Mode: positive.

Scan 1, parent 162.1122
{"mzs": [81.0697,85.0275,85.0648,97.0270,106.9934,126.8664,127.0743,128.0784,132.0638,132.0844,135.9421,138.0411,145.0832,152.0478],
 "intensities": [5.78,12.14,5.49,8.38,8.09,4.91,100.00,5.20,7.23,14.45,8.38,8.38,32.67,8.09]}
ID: Losses from the precursor: H2O + NH3 to 127.0743. Tentative composition C7H16NO3+. Another ion of the same compound would help confirm this. (p = 0.53). Observed at 36 s.

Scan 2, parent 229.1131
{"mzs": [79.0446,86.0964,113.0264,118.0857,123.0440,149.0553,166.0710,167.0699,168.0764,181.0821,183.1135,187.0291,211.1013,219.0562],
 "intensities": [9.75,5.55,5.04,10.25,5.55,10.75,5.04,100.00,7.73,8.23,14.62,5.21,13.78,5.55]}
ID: Losses from the precursor: H2O to 211.1013. Fragments with one fitting formula: 86.0964 C5H12N+. No confident formula. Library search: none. Observed at 50 s.

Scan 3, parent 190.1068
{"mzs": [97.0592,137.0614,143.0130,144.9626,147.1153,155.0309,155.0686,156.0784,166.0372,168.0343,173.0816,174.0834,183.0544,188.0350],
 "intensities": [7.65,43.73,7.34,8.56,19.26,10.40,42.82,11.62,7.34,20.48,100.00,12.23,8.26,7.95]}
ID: Losses from the precursor: H2O + NH3 to 155.0686. The ion is C8H16NO4+. A better scan would help confirm this. Observed at 69 s.
